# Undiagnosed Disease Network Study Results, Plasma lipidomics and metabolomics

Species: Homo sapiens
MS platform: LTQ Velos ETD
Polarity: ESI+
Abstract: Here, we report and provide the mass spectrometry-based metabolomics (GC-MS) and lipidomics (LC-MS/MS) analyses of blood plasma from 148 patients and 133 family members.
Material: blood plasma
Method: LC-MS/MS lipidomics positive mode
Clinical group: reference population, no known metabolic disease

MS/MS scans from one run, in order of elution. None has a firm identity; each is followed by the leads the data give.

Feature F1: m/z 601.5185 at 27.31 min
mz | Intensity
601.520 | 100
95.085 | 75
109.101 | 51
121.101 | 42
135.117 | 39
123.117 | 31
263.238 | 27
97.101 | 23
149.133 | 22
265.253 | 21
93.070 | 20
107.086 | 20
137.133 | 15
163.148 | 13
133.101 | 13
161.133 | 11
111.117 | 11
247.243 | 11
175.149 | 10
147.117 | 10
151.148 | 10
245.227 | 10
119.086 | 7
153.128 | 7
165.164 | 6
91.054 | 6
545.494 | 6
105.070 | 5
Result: Tentative composition C39H69O4+.
Peaks: 91.054: C7H7+; 93.070: C7H9+; 95.085: C7H11+; 97.101: C7H13+; 105.070: C8H9+; 107.086: C8H11+; 109.101: C8H13+; 111.117: C8H15+; 119.086: C9H11+; 121.101: C9H13+; 123.117: C9H15+; 133.101: C10H13+; 135.117: C10H15+; 137.133: C10H17+; 147.117: C11H15+; 149.133: C11H17+; 151.148: C11H19+; 153.128: C10H17O+; 161.133: C12H17+; 163.148: C12H19+; 165.164: C12H21+; 175.149: C13H19+; 245.227: C18H29+; 247.243: C18H31+; 263.238: C18H31O+; 265.253: C18H33O+; 545.494: C36H65O3+ loss of C3H4O; 601.520: precursor

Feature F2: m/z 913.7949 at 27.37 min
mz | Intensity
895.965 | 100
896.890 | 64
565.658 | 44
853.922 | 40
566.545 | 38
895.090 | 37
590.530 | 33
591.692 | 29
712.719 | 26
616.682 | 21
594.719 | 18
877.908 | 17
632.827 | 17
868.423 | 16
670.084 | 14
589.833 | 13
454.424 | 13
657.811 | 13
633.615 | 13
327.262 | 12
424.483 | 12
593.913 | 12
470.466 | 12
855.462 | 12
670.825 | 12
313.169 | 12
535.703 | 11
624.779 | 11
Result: Tentative composition C57H105N2O6+. This ion alone may not settle the call.

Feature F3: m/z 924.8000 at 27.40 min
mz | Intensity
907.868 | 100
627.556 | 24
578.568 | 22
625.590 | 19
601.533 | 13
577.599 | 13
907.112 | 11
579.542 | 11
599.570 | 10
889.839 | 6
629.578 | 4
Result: Tentative composition C59H106NO6+.

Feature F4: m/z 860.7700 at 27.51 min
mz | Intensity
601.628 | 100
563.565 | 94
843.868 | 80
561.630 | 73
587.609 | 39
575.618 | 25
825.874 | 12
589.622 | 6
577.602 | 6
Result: Tentative composition C54H102NO6+.

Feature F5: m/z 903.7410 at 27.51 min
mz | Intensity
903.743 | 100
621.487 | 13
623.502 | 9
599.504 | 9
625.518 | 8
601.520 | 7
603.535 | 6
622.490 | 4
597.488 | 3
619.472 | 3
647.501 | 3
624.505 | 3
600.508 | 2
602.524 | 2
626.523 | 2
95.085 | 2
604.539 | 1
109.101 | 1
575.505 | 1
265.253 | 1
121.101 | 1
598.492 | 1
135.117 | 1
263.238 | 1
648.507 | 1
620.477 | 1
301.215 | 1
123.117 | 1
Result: Tentative composition C57H100NaO6+.
Peaks: 95.085: C7H11+; 109.101: C8H13+; 121.101: C9H13+; 123.117: C9H15+; 135.117: C10H15+; 263.238: C18H31O+; 265.253: C18H33O+; 301.215: C18H30NaO2+; 575.505: C37H67O4+; 619.472: C39H64NaO4+; 647.501: C41H68NaO4+; 903.743: precursor

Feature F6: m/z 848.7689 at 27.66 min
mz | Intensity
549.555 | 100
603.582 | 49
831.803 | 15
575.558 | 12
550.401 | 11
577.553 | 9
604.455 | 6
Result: Tentative composition C53H102NO6+. This scan alone may not settle the call.

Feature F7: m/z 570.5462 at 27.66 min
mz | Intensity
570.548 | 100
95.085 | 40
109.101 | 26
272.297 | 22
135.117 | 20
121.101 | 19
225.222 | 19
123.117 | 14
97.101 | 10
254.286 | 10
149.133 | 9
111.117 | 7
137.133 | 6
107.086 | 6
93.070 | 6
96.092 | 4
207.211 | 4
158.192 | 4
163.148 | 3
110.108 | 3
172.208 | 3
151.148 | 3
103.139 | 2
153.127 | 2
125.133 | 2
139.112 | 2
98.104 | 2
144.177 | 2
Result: Fragments with one fitting formula: 163.148 C12H19+, 151.148 C11H19+, 149.133 C11H17+, 139.112 C9H15O+, 137.133 C10H17+, 135.117 C10H15+, 125.133 C9H17+, 123.117 C9H15+, 121.101 C9H13+, 111.117 C8H15+, 109.101 C8H13+, 107.086 C8H11+, 97.101 C7H13+, 95.085 C7H11+, 93.070 C7H9+. Formula: undetermined. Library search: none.

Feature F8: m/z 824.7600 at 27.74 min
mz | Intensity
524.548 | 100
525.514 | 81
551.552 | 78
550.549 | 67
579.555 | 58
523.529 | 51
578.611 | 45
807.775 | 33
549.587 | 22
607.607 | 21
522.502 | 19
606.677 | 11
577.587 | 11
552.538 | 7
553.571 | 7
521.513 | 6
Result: Tentative composition C51H100NO6+. The selected precursor is its M+2 isotope peak.

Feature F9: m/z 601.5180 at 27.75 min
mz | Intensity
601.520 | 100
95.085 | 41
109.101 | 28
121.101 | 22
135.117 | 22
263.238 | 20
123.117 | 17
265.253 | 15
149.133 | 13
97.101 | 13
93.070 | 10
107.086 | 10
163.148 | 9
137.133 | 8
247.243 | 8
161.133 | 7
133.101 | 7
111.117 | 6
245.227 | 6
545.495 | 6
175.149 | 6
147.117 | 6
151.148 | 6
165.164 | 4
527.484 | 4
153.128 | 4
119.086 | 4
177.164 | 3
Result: Tentative composition C39H69O4+.
Peaks: 93.070: C7H9+; 95.085: C7H11+; 97.101: C7H13+; 107.086: C8H11+; 109.101: C8H13+; 111.117: C8H15+; 119.086: C9H11+; 121.101: C9H13+; 123.117: C9H15+; 133.101: C10H13+; 135.117: C10H15+; 137.133: C10H17+; 147.117: C11H15+; 149.133: C11H17+; 151.148: C11H19+; 153.128: C10H17O+; 161.133: C12H17+; 163.148: C12H19+; 165.164: C12H21+; 175.149: C13H19+; 177.164: C13H21+; 245.227: C18H29+; 247.243: C18H31+; 263.238: C18H31O+; 265.253: C18H33O+; 527.484: C36H63O2+ loss of C3H6O2; 545.495: C36H65O3+ loss of C3H4O; 601.520: precursor

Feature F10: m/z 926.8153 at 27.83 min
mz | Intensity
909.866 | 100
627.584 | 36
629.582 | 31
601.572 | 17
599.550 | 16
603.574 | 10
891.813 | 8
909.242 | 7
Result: Tentative composition C59H108NO6+. This scan alone may not settle the call.

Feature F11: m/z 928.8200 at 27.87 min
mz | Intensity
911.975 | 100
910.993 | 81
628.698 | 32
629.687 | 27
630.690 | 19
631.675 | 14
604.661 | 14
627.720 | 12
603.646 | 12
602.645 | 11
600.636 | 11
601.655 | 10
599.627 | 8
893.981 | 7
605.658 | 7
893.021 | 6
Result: Tentative composition C59H108NO6+. The selected precursor is its M+2 isotope peak.

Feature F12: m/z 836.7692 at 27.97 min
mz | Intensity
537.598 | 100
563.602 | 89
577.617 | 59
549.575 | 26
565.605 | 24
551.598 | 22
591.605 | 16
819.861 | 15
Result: Composition C52H102NO6+; not identified further. This scan alone may not settle the call.
Peaks: 537.598: C37H77O+

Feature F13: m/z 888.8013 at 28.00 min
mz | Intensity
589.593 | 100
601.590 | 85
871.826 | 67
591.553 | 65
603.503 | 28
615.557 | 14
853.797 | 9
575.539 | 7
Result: Tentative composition C56H106NO6+.
Peaks: 575.539: C38H71O3+; 589.593: C40H77O2+; 601.590: C41H77O2+; 615.557: C37H75O6+

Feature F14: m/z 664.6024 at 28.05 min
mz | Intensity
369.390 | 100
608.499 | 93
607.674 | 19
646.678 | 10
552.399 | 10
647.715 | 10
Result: Tentative composition C45H78NO2+. This scan alone may not settle the call. Much of the strong signal is not assigned to this ion.

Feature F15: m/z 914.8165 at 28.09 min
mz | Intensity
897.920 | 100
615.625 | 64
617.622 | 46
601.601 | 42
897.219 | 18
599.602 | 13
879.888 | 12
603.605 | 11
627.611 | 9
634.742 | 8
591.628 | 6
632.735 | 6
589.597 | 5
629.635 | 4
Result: Tentative composition C58H108NO6+. This scan alone may not settle the call.

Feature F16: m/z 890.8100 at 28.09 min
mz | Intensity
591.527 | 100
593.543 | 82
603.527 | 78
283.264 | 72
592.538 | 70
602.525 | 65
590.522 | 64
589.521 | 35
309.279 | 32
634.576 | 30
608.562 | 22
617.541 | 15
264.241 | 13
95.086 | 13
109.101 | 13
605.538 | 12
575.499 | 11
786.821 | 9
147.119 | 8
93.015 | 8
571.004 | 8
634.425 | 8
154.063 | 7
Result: Tentative composition C56H106NO6+. The selected precursor is its M+2 isotope peak.

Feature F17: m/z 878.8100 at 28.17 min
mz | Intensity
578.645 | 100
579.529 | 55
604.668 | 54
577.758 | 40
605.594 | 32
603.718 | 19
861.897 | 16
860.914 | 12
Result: Tentative composition C55H106NO6+. The selected precursor is its M+2 isotope peak.

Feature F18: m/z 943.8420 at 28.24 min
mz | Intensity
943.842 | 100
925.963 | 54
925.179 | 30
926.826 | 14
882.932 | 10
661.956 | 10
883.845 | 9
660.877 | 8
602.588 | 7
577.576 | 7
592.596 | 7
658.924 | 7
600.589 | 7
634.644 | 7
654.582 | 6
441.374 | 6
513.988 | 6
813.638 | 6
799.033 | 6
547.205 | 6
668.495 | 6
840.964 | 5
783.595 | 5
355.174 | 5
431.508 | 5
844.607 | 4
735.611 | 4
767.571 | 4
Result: Tentative composition C59H111N2O6+. This ion alone may not settle the call.

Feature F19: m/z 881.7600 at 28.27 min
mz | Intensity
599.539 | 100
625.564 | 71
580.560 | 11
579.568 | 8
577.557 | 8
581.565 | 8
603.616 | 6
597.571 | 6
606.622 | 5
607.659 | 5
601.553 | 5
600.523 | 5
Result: Likely formula C55H102O6 ([M+Na]+, ion C55H102NaO6+). Class: Glycerolipids. This scan alone may not settle the call.
Peaks: 577.557: C38H73O3+; 580.560: C41H72O+•; 601.553: C38H74NaO3+
